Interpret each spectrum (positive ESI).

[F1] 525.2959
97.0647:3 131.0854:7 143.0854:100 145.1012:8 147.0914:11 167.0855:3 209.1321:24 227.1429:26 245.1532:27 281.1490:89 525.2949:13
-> Ion formula probably C30H41N2O6+. tR 3.7 min.
Peaks:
131.0854: C10H11+
143.0854: C11H11+
145.1012: C11H13+
147.0914: C9H11N2+
209.1321: C16H17+
227.1429: C16H19O+
245.1532: C16H21O2+
281.1490: C14H21N2O4+
525.2949: C30H41N2O6+ precursor

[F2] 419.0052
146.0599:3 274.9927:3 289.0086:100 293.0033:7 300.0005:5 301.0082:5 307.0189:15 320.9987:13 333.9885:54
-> Likely iron adduct ion: FeC17H15O9+. tR 3.9 min.

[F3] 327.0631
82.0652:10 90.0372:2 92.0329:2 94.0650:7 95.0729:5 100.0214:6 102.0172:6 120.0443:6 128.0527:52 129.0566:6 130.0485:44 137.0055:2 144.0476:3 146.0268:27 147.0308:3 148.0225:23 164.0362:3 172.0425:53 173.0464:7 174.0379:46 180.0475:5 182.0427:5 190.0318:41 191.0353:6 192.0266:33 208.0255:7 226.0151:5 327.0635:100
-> Small ions: 94.0650 C6H8N+, 82.0652 C5H8N+. No confident formula. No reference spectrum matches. tR 3.7 min.

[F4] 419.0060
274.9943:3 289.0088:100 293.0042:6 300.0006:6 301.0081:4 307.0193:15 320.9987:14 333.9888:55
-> Likely iron adduct ion: FeC17H15O9+. tR 3.5 min.

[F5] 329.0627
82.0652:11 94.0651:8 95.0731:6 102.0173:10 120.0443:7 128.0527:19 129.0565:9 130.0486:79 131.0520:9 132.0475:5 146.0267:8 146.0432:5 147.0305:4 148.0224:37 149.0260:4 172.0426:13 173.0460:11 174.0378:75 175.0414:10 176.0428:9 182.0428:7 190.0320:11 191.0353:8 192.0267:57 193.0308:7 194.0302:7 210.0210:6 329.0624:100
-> Small ions: 94.0651 C6H8N+, 82.0652 C5H8N+. No confident formula. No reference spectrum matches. tR 3.8 min.

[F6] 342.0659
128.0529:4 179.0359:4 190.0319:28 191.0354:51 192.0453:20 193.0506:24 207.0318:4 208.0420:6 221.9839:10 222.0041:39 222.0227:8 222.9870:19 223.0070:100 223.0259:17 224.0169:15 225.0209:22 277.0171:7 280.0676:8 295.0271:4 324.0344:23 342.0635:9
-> Ion C14H17N2O4S2+, likely [M+H]+ of C14H16N2O4S2; structure open. What was isolated is the M+1 isotope of that ion. tR 3.7 min.

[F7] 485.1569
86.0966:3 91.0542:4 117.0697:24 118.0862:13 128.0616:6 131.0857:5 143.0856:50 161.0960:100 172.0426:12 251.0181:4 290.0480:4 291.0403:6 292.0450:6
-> Small ions: 143.0856 C11H11+, 131.0857 C10H11+, 118.0862 C5H12NO2+, 117.0697 C9H9+. No confident formula. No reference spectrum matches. tR 3.6 min.

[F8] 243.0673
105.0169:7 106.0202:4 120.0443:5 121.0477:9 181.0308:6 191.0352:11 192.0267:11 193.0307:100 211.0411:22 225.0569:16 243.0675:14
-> Losses from the precursor: H2O to 225.0569, CH4O to 211.0411. Tentative formulas, best first: C11H15O4S+ (50% of fragment height). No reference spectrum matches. tR 3.5 min.

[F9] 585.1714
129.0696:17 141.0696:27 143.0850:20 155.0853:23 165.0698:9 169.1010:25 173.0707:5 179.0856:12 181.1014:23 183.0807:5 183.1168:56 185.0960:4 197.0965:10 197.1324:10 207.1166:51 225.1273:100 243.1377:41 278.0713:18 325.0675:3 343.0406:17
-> Small ions: 169.1010 C13H13+, 155.0853 C12H11+, 143.0850 C11H11+, 141.0696 C11H9+, 129.0696 C10H9+. Tentative formulas, best first: C28H29N2O12+ (100% of fragment height). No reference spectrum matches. tR 3.9 min.

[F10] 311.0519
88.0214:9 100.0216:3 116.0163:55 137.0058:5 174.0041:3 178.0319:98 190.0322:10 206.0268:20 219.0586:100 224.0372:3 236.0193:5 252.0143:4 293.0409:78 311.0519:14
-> Likely CCn1c(SCC(=O)O)nc2sc3c(c2c1=O)CCC3 (C13H14N2O3S2, [M+H]+). tR 3.9 min.
Peaks:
88.0214: C3H6NS+
116.0163: C4H6NOS+
137.0058: C7H5OS+
178.0319: C9H8NOS+
190.0322: C10H8NOS+
206.0268: C10H8NO2S+
219.0586: C11H11N2OS+ loss of C2H4O2S
236.0193: C11H10NOS2+ loss of C2H5NO2
252.0143: C11H10NO2S2+ loss of C2H5NO
293.0409: C13H13N2O2S2+ loss of H2O
311.0519: C13H15N2O3S2+ precursor
Candidates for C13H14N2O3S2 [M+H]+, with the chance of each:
0.72 CCn1c(SCC(=O)O)nc2sc3c(c2c1=O)CCC3
0.28 none of these

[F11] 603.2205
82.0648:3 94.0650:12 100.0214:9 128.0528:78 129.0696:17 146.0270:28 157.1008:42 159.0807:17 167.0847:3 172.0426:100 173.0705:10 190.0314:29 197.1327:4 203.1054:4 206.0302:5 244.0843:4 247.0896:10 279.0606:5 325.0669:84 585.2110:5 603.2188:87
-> Small ions: 157.1008 C12H13+, 129.0696 C10H9+, 94.0650 C6H8N+. No confident formula. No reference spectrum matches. tR 3.8 min.

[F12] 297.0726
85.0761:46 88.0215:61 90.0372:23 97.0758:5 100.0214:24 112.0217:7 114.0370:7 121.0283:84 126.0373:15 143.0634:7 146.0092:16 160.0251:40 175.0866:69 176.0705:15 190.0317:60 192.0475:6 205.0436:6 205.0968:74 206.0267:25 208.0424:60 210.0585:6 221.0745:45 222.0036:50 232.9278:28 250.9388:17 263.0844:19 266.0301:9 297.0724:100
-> Losses from the precursor: CH5N to 266.0301, H2S to 263.0844. Tentative formulas, best first: C13H17N2O2S2+ (92% of fragment height). Top candidate: [M+H]+ of C13H16N2O2S2. Assuming C13H17N2O2S2+: fragments: 266.0301 C12H12NO2S2+, 263.0844 C13H15N2O2S+, 222.0036 C10H8NOS2+, 221.0745 C11H13N2OS+, 210.0585 C10H12NO2S+, 208.0424 C10H10NO2S+, 206.0267 C10H8NO2S+, 205.0968 C11H13N2O2+, 205.0436 C10H9N2OS+, 192.0475 C10H10NOS+, 190.0317 C10H8NOS+, 176.0705 C10H10NO2+, 175.0866 C10H11N2O+, 160.0251 C6H10NS2+, 146.0092 C5H8NS2+, 143.0634 C6H11N2S+, 126.0373 C6H8NS+, 121.0283 C7H5O2+, 114.0370 C5H8NS+, 112.0217 C5H6NS+, 100.0214 C4H6NS+, 97.0758 C5H9N2+, 90.0372 C3H8NS+, 88.0215 C3H6NS+, 85.0761 C4H9N2+. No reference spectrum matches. tR 3.6 min.

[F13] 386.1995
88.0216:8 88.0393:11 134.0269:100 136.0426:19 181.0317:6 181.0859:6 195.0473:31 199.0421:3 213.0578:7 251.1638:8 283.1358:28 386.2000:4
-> Ion formula probably C19H32NO5S+. tR 3.7 min.
Peaks:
88.0216: C3H6NS+
88.0393: C3H6NO2+
134.0269: C4H8NO2S+
136.0426: C4H10NO2S+
181.0317: C9H9O2S+
181.0859: C10H13O3+
195.0473: C10H11O2S+
213.0578: C10H13O3S+
251.1638: C15H23O3+
283.1358: C15H23O3S+
386.2000: C19H32NO5S+ precursor

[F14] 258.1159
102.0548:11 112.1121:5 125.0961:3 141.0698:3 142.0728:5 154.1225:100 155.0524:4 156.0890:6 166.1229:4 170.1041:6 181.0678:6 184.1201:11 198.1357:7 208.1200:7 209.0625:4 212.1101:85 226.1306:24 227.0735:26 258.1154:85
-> Ion C12H20NO3S+, likely [M+H]+ of C12H19NO3S; structure open. Likely class: Carboxylic acids and derivatives. tR 3.5 min.
Peaks:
102.0548: C4H8NO2+
112.1121: C7H14N+
154.1225: C9H16NO+
166.1229: C10H16NO+ loss of C2H4O2S
181.0678: C10H13OS+ loss of C2H7NO2
212.1101: C11H18NOS+ loss of CH2O2
227.0735: C11H15O3S+ loss of CH5N
258.1154: C12H20NO3S+ precursor

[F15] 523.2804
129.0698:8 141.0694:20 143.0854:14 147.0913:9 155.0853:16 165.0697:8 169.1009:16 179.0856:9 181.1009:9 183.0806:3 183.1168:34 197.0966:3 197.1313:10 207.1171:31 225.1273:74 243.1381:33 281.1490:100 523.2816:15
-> Small ions: 169.1009 C13H13+, 155.0853 C12H11+, 147.0913 C9H11N2+, 143.0854 C11H11+, 141.0694 C11H9+, 129.0698 C10H9+. Tentative formulas, best first: C30H39N2O6+ (96% of fragment height). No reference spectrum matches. tR 3.7 min.

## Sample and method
Source: Pseudomonas
Instrument: Q Exactive
Preparation in this study: Crude Pseudomonas extract fractionated by SPE (20-100%) and numbered chromatographic fractions; LC-MS/MS on a Q Exactive.
Fraction: 7
Title: Fractions Pseudomonas
Keywords: Bioactivity guided fractionation
